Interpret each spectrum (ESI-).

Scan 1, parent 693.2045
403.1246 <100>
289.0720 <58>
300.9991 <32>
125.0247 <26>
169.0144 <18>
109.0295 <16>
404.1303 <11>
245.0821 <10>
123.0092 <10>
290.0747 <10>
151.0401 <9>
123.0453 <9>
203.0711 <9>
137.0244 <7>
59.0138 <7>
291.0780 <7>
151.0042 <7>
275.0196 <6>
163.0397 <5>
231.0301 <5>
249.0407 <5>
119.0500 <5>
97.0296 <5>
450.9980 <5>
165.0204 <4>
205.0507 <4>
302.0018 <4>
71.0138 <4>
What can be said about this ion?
Ion formula probably C32H37O17-. Confidence 0.70. CE 27.5.
Peaks:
- 59.0138 C2H3O2-
- 71.0138 C3H3O2-
- 97.0296 C5H5O2-
- 109.0295 C6H5O2-
- 119.0500 C8H7O-
- 123.0453 C7H7O2-
- 125.0247 C6H5O3-
- 137.0244 C7H5O3-
- 151.0401 C8H7O3-
- 163.0397 C9H7O3-
- 165.0204 C8H5O4-
- 169.0144 C7H5O5-
- 203.0711 C12H11O3-
- 205.0507 C11H9O4-
- 231.0301 C12H7O5-
- 245.0821 C14H13O4-
- 249.0407 C12H9O6-
- 275.0196 C13H7O7-
- 289.0720 C15H13O6-
- 403.1246 C17H23O11-

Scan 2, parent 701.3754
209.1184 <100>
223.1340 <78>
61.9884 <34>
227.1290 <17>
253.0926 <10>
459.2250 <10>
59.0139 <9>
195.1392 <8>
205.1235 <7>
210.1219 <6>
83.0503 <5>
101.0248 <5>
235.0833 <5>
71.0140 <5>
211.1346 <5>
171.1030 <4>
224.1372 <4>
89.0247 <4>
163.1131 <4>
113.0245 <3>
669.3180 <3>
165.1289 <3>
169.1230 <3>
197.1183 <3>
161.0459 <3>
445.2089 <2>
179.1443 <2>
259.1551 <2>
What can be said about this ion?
Ion formula probably C35H57O14-. Confidence 0.63. CE 27.5.
Peaks:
- 59.0139 C2H3O2-
- 71.0140 C3H3O2-
- 83.0503 C5H7O-
- 101.0248 C4H5O3-
- 171.1030 C9H15O3-
- 195.1392 C12H19O2-
- 205.1235 C13H17O2-
- 209.1184 C12H17O3-
- 211.1346 C12H19O3-
- 223.1340 C13H19O3-
- 227.1290 C12H19O4-
- 235.0833 C9H15O7-
- 253.0926 C9H17O8-
- 459.2250 C22H35O10-

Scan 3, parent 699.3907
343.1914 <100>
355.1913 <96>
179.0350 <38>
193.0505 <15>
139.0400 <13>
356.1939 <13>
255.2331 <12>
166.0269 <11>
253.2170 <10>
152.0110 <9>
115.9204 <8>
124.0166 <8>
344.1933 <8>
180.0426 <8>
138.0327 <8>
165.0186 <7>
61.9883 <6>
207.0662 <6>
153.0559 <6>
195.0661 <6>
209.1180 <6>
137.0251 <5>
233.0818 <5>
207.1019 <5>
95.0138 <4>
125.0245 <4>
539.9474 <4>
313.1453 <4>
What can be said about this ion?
By mass alone: 153.0559 C8H9O3-, 139.0400 C7H7O3-. No confident formula. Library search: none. CE 27.5.

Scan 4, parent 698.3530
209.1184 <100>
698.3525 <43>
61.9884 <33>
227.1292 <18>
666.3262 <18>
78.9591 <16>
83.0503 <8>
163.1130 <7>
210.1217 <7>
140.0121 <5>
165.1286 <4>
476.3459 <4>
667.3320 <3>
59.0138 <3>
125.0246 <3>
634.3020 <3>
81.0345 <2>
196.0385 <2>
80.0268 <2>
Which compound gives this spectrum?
By mass alone: 163.1130 C11H15O-, 83.0503 C5H7O-. No confident formula. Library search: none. CE 27.5.

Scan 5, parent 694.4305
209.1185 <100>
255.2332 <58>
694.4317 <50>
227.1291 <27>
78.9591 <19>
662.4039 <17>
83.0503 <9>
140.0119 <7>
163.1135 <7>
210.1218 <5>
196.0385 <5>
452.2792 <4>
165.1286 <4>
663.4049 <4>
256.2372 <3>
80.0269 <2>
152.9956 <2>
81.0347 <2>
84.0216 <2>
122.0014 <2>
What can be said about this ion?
Tentatively the lipid PE 29:1;O3 (C34H66NO11P, [M-H]-). Confidence 0.71. CE 27.5.
Peaks:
- 78.9591 O3P-
- 83.0503 C5H7O-
- 140.0119 C2H7NO4P-
- 163.1135 C11H15O-
- 196.0385 C5H11NO5P-
- 209.1185 C12H17O3-
- 227.1291 C12H19O4-
- 255.2332 C16H31O2-
- 452.2792 C21H43NO7P-
- 662.4039 C33H61NO10P- (CH4O lost)
- 694.4317 precursor

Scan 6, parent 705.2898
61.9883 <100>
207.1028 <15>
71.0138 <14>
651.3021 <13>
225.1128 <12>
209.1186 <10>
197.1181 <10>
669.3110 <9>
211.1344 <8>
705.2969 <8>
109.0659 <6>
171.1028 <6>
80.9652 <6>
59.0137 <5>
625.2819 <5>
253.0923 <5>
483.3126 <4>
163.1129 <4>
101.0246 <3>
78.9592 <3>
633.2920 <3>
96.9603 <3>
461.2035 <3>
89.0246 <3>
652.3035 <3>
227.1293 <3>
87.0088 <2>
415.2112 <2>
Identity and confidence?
By mass alone: 171.1028 C9H15O3-, 109.0659 C7H9O-, 71.0138 C3H3O2-, 59.0137 C2H3O2-. No confident formula. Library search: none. CE 27.5.

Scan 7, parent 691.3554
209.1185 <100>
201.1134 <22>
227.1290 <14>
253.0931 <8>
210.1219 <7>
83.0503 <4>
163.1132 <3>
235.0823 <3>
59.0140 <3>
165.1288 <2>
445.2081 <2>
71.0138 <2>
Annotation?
Ion formula probably C33H55O15-. Confidence 0.51. CE 27.5.
Peaks:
- 201.1134 C10H17O4-
- 209.1185 C12H17O3-
- 227.1290 C12H19O4-
- 253.0931 C9H17O8-

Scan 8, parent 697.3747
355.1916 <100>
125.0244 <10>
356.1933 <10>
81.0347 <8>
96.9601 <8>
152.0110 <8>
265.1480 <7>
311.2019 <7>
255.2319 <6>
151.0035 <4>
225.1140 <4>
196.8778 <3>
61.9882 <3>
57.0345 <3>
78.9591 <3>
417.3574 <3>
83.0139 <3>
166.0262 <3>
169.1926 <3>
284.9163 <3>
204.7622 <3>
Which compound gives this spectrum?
By mass alone: 125.0244 C6H5O3-, 81.0347 C5H5O-. No confident formula. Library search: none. CE 27.5.

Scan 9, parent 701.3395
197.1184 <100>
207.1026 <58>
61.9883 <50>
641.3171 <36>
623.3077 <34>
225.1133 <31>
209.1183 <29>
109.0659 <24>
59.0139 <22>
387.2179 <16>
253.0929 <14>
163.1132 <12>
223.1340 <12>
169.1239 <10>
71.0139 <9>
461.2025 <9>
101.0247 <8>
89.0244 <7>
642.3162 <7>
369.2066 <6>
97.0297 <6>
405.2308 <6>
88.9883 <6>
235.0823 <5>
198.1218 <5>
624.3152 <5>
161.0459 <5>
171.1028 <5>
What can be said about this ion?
By mass alone: 169.1239 C10H17O2-, 163.1132 C11H15O-, 109.0659 C7H9O-, 101.0247 C4H5O3-, 97.0297 C5H5O2-, 89.0244 C3H5O3-, 71.0139 C3H3O2-, 59.0139 C2H3O2-. No confident formula. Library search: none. CE 27.5.

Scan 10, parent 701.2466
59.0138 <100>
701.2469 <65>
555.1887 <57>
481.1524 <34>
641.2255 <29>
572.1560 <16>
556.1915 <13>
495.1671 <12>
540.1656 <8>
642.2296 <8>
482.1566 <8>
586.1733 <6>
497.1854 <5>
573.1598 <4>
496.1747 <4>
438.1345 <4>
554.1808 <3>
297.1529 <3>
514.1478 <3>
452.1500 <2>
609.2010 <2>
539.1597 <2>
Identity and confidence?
Neutral losses: C2H4O2 to 641.2255, C6H10O4 to 555.1887. Formula candidates: C34H39F2N4O8S- (100% of fragment height). The first would be C34H40F2N4O8S as [M-H]-. Under C34H39F2N4O8S-: fragment formulas: 641.2255 C32H35F2N4O6S-, 59.0138 C2H3O2-. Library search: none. CE 27.5.

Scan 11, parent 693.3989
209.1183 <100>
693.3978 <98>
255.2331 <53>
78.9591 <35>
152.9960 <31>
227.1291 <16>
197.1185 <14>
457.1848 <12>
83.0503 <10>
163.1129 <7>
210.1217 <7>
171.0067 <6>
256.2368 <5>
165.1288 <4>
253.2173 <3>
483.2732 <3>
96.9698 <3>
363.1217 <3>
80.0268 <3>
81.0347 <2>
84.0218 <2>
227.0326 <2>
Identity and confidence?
Ion formula probably C34H62O12P-. CE 27.5.
Peaks:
- 78.9591 O3P-
- 83.0503 C5H7O-
- 152.9960 C3H6O5P-
- 163.1129 C11H15O-
- 165.1288 C11H17O-
- 171.0067 C3H8O6P-
- 197.1185 C11H17O3-
- 209.1183 C12H17O3-
- 227.1291 C12H19O4-
- 255.2331 C16H31O2-
- 457.1848 C18H34O11P-
- 693.3978 precursor

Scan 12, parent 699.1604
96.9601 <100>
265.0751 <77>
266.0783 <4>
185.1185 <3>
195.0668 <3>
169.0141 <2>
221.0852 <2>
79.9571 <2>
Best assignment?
Formula candidates: C30H35O17S- (97% of fragment height). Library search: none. CE 27.5.

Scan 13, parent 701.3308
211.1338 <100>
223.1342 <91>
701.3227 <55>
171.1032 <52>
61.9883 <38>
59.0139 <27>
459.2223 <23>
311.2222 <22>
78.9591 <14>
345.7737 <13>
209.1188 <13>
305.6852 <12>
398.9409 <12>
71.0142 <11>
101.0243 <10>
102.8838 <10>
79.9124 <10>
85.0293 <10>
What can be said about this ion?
By mass alone: 171.1032 C9H15O3-, 101.0243 C4H5O3-, 85.0293 C4H5O2-, 71.0142 C3H3O2-, 59.0139 C2H3O2-. No confident formula. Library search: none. CE 27.5.

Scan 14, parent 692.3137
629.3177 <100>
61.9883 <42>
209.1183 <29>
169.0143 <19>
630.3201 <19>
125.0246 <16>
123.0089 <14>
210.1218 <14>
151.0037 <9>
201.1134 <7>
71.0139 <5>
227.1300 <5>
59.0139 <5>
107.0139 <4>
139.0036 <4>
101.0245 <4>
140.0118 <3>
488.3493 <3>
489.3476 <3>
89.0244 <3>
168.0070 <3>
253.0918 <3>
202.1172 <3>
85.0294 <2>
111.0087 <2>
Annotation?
By mass alone: 125.0246 C6H5O3-, 71.0139 C3H3O2-. No confident formula. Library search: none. CE 27.5.

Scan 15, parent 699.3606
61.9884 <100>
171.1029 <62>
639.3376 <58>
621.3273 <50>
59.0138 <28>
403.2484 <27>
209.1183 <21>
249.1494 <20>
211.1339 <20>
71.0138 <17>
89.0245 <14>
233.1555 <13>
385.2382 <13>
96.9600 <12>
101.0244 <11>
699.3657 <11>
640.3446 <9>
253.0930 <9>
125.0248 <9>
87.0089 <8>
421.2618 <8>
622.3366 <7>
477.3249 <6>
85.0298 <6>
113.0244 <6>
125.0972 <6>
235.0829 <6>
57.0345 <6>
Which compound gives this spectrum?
By mass alone: 171.1029 C9H15O3-, 125.0972 C8H13O-, 125.0248 C6H5O3-, 113.0244 C5H5O3-, 101.0244 C4H5O3-, 89.0245 C3H5O3-, 87.0089 C3H3O3-, 85.0298 C4H5O2-, 71.0138 C3H3O2-, 59.0138 C2H3O2-, 57.0345 C3H5O-. No confident formula. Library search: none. CE 27.5.

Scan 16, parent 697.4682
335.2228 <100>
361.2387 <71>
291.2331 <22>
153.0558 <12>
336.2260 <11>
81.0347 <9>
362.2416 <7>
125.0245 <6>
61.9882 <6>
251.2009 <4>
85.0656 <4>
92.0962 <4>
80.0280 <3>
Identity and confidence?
By mass alone: 153.0558 C8H9O3-, 125.0245 C6H5O3-, 81.0347 C5H5O-. No confident formula. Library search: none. CE 27.5.

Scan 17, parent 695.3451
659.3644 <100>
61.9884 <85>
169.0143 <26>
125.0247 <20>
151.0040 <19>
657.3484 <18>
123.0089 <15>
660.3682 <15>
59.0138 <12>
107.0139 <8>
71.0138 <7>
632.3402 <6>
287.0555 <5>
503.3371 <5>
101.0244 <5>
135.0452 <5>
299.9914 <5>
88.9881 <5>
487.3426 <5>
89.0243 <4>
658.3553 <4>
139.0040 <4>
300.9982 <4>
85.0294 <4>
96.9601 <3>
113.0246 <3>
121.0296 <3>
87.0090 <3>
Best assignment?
By mass alone: 125.0247 C6H5O3-, 71.0138 C3H3O2-, 59.0138 C2H3O2-. No confident formula. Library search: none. CE 27.5.

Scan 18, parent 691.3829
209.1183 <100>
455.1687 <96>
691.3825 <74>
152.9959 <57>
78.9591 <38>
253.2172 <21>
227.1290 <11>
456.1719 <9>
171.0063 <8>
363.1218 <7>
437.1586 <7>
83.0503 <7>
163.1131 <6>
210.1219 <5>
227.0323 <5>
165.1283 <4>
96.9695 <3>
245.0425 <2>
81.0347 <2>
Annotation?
Ion formula probably C34H60O12P-. CE 27.5.
Peaks:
- 78.9591 O3P-
- 83.0503 C5H7O-
- 152.9959 C3H6O5P-
- 163.1131 C11H15O-
- 165.1283 C11H17O-
- 171.0063 C3H8O6P-
- 209.1183 C12H17O3-
- 227.0323 C6H12O7P-
- 227.1290 C12H19O4-
- 253.2172 C16H29O2-
- 363.1218 C15H24O8P-
- 437.1586 C18H30O10P-
- 455.1687 C18H32O11P-
- 691.3825 precursor

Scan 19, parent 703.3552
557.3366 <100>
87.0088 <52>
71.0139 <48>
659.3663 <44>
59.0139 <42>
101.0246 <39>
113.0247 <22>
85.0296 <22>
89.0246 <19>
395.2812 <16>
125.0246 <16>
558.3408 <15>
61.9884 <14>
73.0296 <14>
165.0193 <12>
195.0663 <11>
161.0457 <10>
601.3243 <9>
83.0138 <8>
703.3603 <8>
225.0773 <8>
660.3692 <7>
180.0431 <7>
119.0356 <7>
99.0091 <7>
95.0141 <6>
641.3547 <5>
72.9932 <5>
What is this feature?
Ion formula probably C34H55O15-. Confidence 0.78. CE 27.5.
Peaks:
- 59.0139 C2H3O2-
- 71.0139 C3H3O2-
- 72.9932 C2HO3-
- 73.0296 C3H5O2-
- 83.0138 C4H3O2-
- 85.0296 C4H5O2-
- 87.0088 C3H3O3-
- 89.0246 C3H5O3-
- 95.0141 C5H3O2-
- 99.0091 C4H3O3-
- 101.0246 C4H5O3-
- 113.0247 C5H5O3-
- 119.0356 C4H7O4-
- 125.0246 C6H5O3-
- 161.0457 C6H9O5-
- 165.0193 C8H5O4-
- 195.0663 C10H11O4-
- 225.0773 C11H13O5-
- 395.2812 C23H39O5-
- 601.3243 C30H49O12-
- 641.3547 C33H53O12- (CH2O3 lost)
- 659.3663 C33H55O13- (CO2 lost)
- 703.3603 precursor

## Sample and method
Organism listed for the study: Syzygium hancei
MS platform: Q Exactive
Title: Reference metabolome of Syzygium hancei, several tissues, redundant spectra removed
